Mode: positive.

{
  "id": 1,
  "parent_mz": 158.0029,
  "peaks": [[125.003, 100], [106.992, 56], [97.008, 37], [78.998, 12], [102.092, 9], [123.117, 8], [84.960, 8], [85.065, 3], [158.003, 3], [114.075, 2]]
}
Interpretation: Formula: undetermined. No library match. Observed at 0.7 min.

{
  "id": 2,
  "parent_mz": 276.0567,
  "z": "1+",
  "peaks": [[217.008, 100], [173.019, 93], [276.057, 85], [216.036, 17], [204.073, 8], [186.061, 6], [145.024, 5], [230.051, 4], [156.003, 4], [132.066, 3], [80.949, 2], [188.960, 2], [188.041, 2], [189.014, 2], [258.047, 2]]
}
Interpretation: Neutral losses: C2H4O2 to 216.036. Candidate ion formulas, none certain: C10H15ClN3O2S+ (56% of fragment height); C9H15N3O3PS+ (82% of fragment height). Top candidate: [M+H]+ of C10H14ClN3O2S. Assuming C10H15ClN3O2S+: fragments: 217.008 C9H10ClO2S+, 216.036 C8H11ClN3S+, 173.019 C8H10ClS+. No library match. Observed at 0.7 min.

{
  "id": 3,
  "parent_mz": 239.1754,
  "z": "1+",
  "peaks": [[239.176, 100, "C13H23N2O2+ precursor"], [123.117, 43, "C9H15+"], [166.086, 32, "C9H12NO2+ (C4H11N lost)"], [89.060, 7], [133.086, 4], [174.992, 3], [193.002, 3], [81.071, 3, "C6H9+"], [97.029, 2, "C5H5O2+"], [181.026, 2], [222.149, 2], [127.039, 1], [133.968, 1], [95.086, 1], [130.050, 1], [180.991, 1]]
}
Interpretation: Tentatively 1-(2,2,6,6-tetramethylpiperidin-4-yl)pyrrolidine-2,5-dione, CC1(C)CC(N2C(=O)CCC2=O)CC(C)(C)N1 (C13H22N2O2, [M+H]+). Confidence 0.51. Observed at 0.7 min.
Possible structures for C13H22N2O2 [M+H]+ (probability): 1-(2,2,6,6-tetramethylpiperidin-4-yl)pyrrolidine-2,5-dione, CC1(C)CC(N2C(=O)CCC2=O)CC(C)(C)N1 0.51 | something else 0.49

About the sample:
Organism or sample type: Pseudo-nitzschia pungens
Instrument: Q Exactive
Extract: 20% methanol
Method: Q Exactive, positive mode, top5 DDA
Material: cell extract
Project: Pseudonitzschia Cell Extracts 191228
